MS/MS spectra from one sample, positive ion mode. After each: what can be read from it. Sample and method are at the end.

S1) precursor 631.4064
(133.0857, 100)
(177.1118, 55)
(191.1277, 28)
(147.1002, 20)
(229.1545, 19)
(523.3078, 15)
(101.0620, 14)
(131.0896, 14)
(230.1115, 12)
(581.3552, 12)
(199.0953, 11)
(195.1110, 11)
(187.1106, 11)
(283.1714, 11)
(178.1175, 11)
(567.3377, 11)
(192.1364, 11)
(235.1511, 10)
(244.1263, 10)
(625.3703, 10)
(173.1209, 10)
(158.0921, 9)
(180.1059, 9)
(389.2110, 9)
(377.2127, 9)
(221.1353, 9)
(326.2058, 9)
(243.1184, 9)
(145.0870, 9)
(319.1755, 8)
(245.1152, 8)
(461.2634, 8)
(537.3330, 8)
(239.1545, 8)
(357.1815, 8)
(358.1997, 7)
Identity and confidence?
Low-mass fragments fit 158.0921 C6H12N3O2+, 133.0857 C6H13O3+. No confident formula. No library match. Retention time: 7.3 min.

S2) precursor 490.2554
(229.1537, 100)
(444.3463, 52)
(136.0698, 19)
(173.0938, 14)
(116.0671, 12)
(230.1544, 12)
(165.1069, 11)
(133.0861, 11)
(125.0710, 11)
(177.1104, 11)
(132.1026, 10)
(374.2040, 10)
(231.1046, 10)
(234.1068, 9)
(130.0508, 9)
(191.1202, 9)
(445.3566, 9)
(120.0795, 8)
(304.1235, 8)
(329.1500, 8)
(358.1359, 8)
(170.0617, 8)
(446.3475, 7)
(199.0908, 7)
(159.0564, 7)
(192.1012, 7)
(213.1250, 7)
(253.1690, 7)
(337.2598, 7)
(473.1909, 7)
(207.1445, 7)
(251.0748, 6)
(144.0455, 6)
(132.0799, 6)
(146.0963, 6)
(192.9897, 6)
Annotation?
Low-mass fragments fit 146.0963 C10H12N+, 133.0861 C6H13O3+, 125.0710 C6H9N2O+. No confident formula. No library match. Retention time: 6.7 min.

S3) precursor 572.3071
(229.1533, 100)
(197.0914, 55) = C9H13N2O3+
(217.1326, 33)
(461.1984, 25)
(230.1127, 22) = C9H16N3O4+
(120.0810, 17) = C8H10N+
(245.1248, 16) = C9H17N4O4+
(342.1824, 12)
(199.1039, 11) = C4H15N4O5+
(183.1494, 11) = C10H19N2O+
(316.1659, 10) = C17H22N3O3+
(405.2104, 10)
(273.1577, 10)
(197.1640, 10) = C11H21N2O+
(133.0859, 9)
(344.1814, 9) = C15H26N3O6+
(460.2189, 8) = C22H30N5O6+
(439.1661, 8)
(230.1590, 8)
(136.0733, 8)
(455.2664, 8)
(227.0979, 8) = C5H15N4O6+
(229.1194, 8)
(462.2065, 8)
(337.2225, 8)
(292.1268, 8)
(231.1164, 7)
(225.1561, 7) = C7H21N4O4+
(551.2534, 7)
(201.1263, 7)
(358.2128, 7) = C20H28N3O3+
(438.1564, 6)
(155.0838, 6)
(213.0882, 6)
(552.2478, 6)
(197.1288, 6) = C10H17N2O2+
What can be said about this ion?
Likely formula C29H41N5O7 ([M+H]+, ion C29H42N5O7+). This scan alone may not settle the call. Retention time: 6.0 min.

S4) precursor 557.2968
(263.1367, 100)
(360.1916, 82) = C19H26N3O4+
(245.1129, 53) = C10H17N2O5+
(295.1645, 45) = C15H23N2O4+
(170.1165, 21)
(120.0814, 20) = C8H10N+
(147.1006, 19) = C7H15O3+
(361.1973, 18)
(133.0835, 17)
(281.1846, 17) = C15H25N2O3+
(296.1635, 15) = C19H22NO2+
(173.1205, 14) = C12H15N+•
(191.1252, 13)
(264.1351, 12) = C13H18N3O3+
(229.1540, 12) = C11H21N2O3+
(252.1314, 12)
(177.1122, 12)
(246.1186, 12)
(170.0625, 11)
(126.0555, 10) = C6H8NO2+
(551.3362, 10)
(114.0910, 10) = C6H12NO+
(195.1155, 10)
(182.1173, 9) = C10H16NO2+
(116.0700, 9) = C5H10NO2+
(264.1798, 9) = C12H26NO5+
(461.2615, 9)
(265.0955, 9)
(455.2637, 9) = C25H35N4O4+
(132.1045, 8)
(345.1925, 8) = C18H25N4O3+
(315.1795, 8) = C16H27O6+
(343.1926, 8)
(294.0890, 7)
(368.1925, 7)
(144.1108, 7)
Identity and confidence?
Likely formula C29H40N4O7 ([M+H]+, ion C29H41N4O7+). Retention time: 7.5 min.

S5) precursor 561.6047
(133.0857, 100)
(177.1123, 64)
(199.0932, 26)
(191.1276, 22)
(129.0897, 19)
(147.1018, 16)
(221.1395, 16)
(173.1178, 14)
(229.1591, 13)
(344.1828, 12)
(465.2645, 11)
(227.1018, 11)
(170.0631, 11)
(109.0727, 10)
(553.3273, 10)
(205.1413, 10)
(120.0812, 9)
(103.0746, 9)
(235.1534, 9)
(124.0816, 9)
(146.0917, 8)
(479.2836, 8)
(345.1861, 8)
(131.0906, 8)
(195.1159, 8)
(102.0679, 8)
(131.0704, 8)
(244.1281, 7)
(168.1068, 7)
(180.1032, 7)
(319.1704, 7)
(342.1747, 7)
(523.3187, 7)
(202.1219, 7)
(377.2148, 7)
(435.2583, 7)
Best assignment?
Low-mass fragments fit 173.1178 C9H17O3+, 147.1018 C7H15O3+, 146.0917 C5H12N3O2+, 133.0857 C6H13O3+, 131.0704 C6H11O3+, 120.0812 C8H10N+. No confident formula. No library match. Retention time: 6.8 min.

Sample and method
Source: Cutibacterium acnes
Acquired on: maXis
Study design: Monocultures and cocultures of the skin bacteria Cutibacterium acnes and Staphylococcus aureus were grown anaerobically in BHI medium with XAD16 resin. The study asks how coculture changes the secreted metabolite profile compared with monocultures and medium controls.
This injection: medium: BHI with XAD16; setting: anaerobic; method: C18 reversed phase, maXis Q-TOF, ESI positive; strain: KPA171202; treatment: monoculture; extract: methanol-water (4:1); material: culture XAD16 extract
Dataset: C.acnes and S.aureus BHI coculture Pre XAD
